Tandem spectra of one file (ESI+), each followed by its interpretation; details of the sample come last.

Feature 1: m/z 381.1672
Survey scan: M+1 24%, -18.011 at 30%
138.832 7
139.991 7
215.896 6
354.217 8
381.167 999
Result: Best ion formula, uncertain: C21H26NaO5+. Another ion of the same compound would help confirm this. tR 767 s. Collision energy 23.

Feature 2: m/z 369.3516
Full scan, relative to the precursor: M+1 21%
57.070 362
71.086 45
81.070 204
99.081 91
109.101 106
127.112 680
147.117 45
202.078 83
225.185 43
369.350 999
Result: Composition C27H45+; not identified further. A better scan would help confirm this. tR 765 s. Collision energy 23.

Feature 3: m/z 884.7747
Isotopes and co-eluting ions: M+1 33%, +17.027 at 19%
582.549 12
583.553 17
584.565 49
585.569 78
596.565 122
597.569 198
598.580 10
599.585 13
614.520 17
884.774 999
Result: Composition C55H104NaO6+; not identified further. The selected precursor is its M+1 isotope peak. tR 757 s. Collision energy 23.

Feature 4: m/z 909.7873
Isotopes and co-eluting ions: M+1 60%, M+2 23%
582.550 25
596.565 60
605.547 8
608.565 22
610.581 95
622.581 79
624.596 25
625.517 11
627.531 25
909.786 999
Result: Best ion formula, uncertain: C57H106NaO6+. tR 761 s. Collision energy 23.

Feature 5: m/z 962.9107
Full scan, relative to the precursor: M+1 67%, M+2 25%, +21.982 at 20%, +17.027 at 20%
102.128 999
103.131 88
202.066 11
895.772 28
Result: Best ion formula, uncertain: C61H120NO6+. A better scan would help confirm this. tR 755 s. Collision energy 23.

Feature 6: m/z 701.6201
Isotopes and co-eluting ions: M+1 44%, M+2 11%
89.874 12
108.042 13
147.179 12
202.090 24
239.846 13
330.848 13
333.277 198 C20H38NaO2+
369.353 16 C27H45+
701.620 999 C47H82NaO2+ (precursor)
Result: A weak lead: CE 20:1, C47H82O2, [M+Na]+. A better scan would help confirm this. tR 768 s. Collision energy 23.

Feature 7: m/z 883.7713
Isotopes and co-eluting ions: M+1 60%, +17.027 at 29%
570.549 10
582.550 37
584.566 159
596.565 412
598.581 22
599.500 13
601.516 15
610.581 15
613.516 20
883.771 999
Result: Best ion formula, uncertain: C55H104NaO6+. tR 756 s. Collision energy 23.

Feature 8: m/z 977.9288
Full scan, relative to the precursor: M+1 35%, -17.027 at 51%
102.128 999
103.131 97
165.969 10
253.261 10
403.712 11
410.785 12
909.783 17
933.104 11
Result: Best ion formula, uncertain: C62H122NO6+. The selected precursor is its M+1 isotope peak. tR 769 s. Collision energy 23.

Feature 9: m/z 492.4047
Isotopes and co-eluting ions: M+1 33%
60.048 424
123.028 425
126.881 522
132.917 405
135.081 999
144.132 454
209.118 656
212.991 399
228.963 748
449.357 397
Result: Best ion formula, uncertain: C30H54NO4+. Much of the strong signal is not assigned to this ion. tR 768 s. Collision energy 23.

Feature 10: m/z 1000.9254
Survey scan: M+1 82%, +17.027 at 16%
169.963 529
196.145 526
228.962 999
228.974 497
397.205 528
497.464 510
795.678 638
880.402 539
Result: Best ion formula, uncertain: C64H122NO6+. Much of the strong signal is not assigned to this ion. tR 756 s. Collision energy 23.

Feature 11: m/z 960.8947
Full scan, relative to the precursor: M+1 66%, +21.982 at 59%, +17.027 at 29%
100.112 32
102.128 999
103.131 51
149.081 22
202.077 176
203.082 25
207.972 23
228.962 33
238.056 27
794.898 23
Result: Best ion formula, uncertain: C61H118NO6+. A better scan would help confirm this. tR 766 s. Collision energy 23.

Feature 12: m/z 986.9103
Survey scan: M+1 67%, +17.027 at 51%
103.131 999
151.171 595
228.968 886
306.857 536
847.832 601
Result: Best ion formula, uncertain: C63H120NO6+. Much of the strong signal is not assigned to this ion. tR 772 s. Collision energy 23.

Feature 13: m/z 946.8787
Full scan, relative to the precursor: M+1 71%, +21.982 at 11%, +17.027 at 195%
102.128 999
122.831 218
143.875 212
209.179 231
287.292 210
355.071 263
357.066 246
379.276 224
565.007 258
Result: Best ion formula, uncertain: C60H116NO6+. tR 762 s. Collision energy 23.

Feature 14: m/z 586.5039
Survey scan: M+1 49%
89.060 999
117.091 281 C6H13O2+
133.086 973
177.113 259
195.232 219
211.979 256
397.331 572 C24H45O4+ (loss of C10H23NO2)
425.363 641 C26H49O4+ (loss of C8H19NO2)
525.690 233
569.428 357
Result: Best ion formula, uncertain: C34H68NO6+. tR 759 s. Collision energy 23.

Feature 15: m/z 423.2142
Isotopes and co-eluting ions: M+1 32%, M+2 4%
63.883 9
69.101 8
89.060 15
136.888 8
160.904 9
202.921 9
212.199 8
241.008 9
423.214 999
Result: Best ion formula, uncertain: C24H32NaO5+. Another ion of the same compound would help confirm this. tR 767 s. Collision energy 23.

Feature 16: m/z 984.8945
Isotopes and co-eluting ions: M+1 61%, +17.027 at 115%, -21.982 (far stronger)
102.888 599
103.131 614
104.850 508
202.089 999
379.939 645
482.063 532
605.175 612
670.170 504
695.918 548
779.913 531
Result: Best ion formula, uncertain: C63H118NO6+. Much of the strong signal is not assigned to this ion. tR 760 s. Collision energy 23.

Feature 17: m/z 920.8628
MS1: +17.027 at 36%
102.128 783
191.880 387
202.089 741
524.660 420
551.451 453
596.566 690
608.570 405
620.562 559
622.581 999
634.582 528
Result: Best ion formula, uncertain: C58H114NO6+. tR 757 s. Collision energy 23.

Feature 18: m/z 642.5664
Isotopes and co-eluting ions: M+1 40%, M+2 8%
107.883 323
135.080 504 C9H11O+
173.096 332 C12H13O+
191.107 889 C12H15O2+
211.080 336
397.270 356
415.959 366
425.362 881 C26H49O4+
453.394 999 C28H53O4+ (loss of C10H23NO2)
481.424 798 C30H57O4+ (loss of C8H19NO2)
Result: C38H76NO6+; most likely C38H72O6 as [M+NH4]+. No structure assigned. Likely class: Glycerolipids. tR 762 s. Collision energy 23.

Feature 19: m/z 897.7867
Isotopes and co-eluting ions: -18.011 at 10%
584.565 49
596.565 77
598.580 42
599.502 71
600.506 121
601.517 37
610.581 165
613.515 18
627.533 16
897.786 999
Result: Best ion formula, uncertain: C56H106NaO6+. tR 771 s. Collision energy 23.

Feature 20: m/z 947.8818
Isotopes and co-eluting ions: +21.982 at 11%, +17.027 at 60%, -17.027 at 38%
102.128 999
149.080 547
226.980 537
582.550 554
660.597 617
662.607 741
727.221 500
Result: Best ion formula, uncertain: C60H116NO6+. The selected precursor is its M+1 isotope peak. tR 763 s. Collision energy 23.

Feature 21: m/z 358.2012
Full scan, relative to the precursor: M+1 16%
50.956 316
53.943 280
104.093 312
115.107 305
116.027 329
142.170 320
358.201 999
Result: Best ion formula, uncertain: C21H28NO4+. A better scan would help confirm this. tR 763 s. Collision energy 23.

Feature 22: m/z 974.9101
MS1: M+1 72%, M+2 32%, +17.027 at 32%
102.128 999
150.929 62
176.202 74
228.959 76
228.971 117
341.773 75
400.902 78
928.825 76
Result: Best ion formula, uncertain: C62H120NO6+. Likely class: Glycerolipids. A better scan would help confirm this. tR 761 s. Collision energy 23.

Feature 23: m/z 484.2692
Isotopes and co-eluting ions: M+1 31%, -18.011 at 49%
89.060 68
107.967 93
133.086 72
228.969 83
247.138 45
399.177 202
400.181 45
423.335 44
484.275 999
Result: Formula: undetermined. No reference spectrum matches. tR 755 s. Collision energy 23.

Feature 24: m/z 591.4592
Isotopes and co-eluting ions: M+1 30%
71.086 7 C5H11+
83.086 11 C6H11+
95.086 11 C7H11+
97.101 6 C7H13+
109.101 6 C8H13+
208.007 6
253.253 7 C17H33O+
265.253 10 C18H33O+
332.960 6
591.460 999 C34H64NaO6+ (precursor)
Result: Best ion formula, uncertain: C34H64NaO6+. tR 758 s. Collision energy 23.

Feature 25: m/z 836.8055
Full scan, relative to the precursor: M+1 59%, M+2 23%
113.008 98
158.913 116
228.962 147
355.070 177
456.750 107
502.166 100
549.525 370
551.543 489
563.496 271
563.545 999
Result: Best ion formula, uncertain: C53H106NO5+. A better scan would help confirm this. tR 769 s. Collision energy 23.

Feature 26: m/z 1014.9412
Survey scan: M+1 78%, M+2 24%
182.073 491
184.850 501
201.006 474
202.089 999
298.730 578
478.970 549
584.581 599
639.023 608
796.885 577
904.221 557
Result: Best ion formula, uncertain: C65H124NO6+. Much of the strong signal is not assigned to this ion. tR 767 s. Collision energy 23.

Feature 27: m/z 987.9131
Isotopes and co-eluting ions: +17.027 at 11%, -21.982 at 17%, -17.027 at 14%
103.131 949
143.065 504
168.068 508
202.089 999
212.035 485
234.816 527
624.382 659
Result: Best ion formula, uncertain: C63H120NO6+. The selected precursor is its M+1 isotope peak. tR 771 s. Collision energy 23.

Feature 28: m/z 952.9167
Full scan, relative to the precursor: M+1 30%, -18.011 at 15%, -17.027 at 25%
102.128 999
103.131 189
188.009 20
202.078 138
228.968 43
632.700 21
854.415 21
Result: Best ion formula, uncertain: C60H120NO6+. The selected precursor is its M+2 isotope peak. tR 766 s. Collision energy 23.

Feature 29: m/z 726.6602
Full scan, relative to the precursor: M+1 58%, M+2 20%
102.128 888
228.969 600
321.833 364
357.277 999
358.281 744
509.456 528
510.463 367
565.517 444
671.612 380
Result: Composition C44H88NO6+; not identified further. tR 756 s. Collision energy 23.

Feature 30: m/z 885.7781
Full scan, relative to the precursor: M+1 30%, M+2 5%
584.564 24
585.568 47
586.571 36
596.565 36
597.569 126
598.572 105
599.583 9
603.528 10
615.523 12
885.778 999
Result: Best ion formula, uncertain: C55H104NaO6+. The selected precursor is its M+2 isotope peak. tR 758 s. Collision energy 23.

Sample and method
Organism or sample type: Homo sapiens
Mass spectrometer: Thermo Orbitrap Exploris 240
This injection: treatment: mock infection; material: cultured fibroblast cells; strain: HFF-hTERT fibroblasts; time: 72 hours post infection; chromatography: Reversed phase; Phenomenex Kinetex C18 (100 x 2.1mm,2.6um); sample source: Primary human fibroblast cells (HFF)
Title: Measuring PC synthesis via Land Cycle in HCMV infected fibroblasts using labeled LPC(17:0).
